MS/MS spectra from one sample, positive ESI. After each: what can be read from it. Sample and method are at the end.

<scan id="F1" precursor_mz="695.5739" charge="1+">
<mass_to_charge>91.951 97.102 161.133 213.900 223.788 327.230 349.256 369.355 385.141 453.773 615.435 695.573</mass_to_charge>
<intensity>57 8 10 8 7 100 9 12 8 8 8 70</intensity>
<label>"" "C7H13+" "C12H17+" "" "" "" "C25H33O+" "C27H45+" "" "" "" "C47H76NaO2+ (precursor)"</label>
</scan>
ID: Probably CE 20:4, C47H76O2, as [M+Na]+. This scan alone may not settle the call. It comes off at 22.1 min. Energy setting: 27.5.

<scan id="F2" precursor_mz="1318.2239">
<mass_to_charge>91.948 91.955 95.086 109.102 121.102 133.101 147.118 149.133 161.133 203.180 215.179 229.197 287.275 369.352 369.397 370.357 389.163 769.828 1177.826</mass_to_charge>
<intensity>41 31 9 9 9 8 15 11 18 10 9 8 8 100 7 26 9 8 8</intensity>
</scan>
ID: Low-mass fragments fit 161.133 C12H17+, 149.133 C11H17+, 147.118 C11H15+, 121.102 C9H13+, 109.102 C8H13+, 95.086 C7H11+. It comes off at 22.1 min. Energy setting: 27.5.

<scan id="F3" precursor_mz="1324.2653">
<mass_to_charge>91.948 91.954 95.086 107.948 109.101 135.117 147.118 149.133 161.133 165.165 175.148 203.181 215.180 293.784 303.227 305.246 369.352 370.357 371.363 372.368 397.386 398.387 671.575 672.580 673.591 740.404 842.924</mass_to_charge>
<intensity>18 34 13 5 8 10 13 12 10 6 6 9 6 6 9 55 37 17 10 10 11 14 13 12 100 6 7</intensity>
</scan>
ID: Low-mass fragments fit 165.165 C12H21+, 161.133 C12H17+, 149.133 C11H17+, 147.118 C11H15+, 135.117 C10H15+, 109.101 C8H13+, 95.086 C7H11+. The spectrum may be mixed. It comes off at 22.1 min. Energy setting: 27.5.

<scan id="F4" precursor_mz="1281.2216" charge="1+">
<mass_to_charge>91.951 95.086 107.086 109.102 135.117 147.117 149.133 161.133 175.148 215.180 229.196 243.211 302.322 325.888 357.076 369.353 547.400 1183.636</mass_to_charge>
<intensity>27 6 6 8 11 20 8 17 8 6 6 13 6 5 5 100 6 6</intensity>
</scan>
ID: Low-mass fragments fit 161.133 C12H17+, 149.133 C11H17+, 147.117 C11H15+, 135.117 C10H15+, 109.102 C8H13+, 107.086 C8H11+, 95.086 C7H11+. It comes off at 22.2 min. Energy setting: 27.5.

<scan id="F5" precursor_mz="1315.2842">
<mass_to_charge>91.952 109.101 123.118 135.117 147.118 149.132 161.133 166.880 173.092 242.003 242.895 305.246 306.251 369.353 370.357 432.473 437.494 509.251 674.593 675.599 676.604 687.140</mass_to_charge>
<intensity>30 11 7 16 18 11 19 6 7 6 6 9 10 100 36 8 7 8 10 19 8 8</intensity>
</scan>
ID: Low-mass fragments fit 161.133 C12H17+, 147.118 C11H15+, 135.117 C10H15+, 123.118 C9H15+, 109.101 C8H13+. The spectrum may be mixed. It comes off at 22.1 min. Energy setting: 27.5.

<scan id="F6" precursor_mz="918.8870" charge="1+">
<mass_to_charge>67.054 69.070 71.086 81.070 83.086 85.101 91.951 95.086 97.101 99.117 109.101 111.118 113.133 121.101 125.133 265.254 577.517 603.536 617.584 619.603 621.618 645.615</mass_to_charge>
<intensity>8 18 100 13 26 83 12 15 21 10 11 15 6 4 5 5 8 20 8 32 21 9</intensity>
<label>"C5H7+" "C5H9+" "C5H11+" "C6H9+" "C6H11+" "C6H13+" "" "C7H11+" "C7H13+" "C7H15+" "C8H13+" "C8H15+" "C8H17+" "C9H13+" "C9H17+" "C18H33O+" "C37H69O4+" "" "C41H77O3+" "C41H79O3+" "C41H81O3+" "C43H81O3+"</label>
</scan>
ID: Ion formula probably C59H116NO5+. It comes off at 22.2 min. Energy setting: 27.5.

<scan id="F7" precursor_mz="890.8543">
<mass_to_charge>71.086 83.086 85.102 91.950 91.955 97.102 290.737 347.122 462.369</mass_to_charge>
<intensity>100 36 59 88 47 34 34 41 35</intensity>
<label>"C5H11+" "C6H11+" "C6H13+" "" "" "C7H13+" "" "" ""</label>
</scan>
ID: Ion C57H112NO5+, likely [M+NH4]+ of C57H108O5; structure open. Class: Glycerolipids. This scan alone may not settle the call. It comes off at 22.1 min. Energy setting: 27.5.

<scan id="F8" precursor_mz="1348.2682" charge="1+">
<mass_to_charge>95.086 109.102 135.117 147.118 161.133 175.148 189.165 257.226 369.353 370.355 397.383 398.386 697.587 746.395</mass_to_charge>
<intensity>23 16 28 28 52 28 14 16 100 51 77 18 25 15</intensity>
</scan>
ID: Low-mass fragments fit 161.133 C12H17+, 147.118 C11H15+, 135.117 C10H15+, 109.102 C8H13+, 95.086 C7H11+. It comes off at 22.1 min. Energy setting: 27.5.

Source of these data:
Instrument: Thermo Q Exactive Orbitrap
Study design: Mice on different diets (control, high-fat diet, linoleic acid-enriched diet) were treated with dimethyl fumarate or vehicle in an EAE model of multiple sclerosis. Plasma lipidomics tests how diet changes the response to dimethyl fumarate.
Run type: pooled QC
Run details: chromatography: Reversed phase; Thermo Acclaim C30 (150 x 2.1mm,3um); material: Blood (plasma)
Title: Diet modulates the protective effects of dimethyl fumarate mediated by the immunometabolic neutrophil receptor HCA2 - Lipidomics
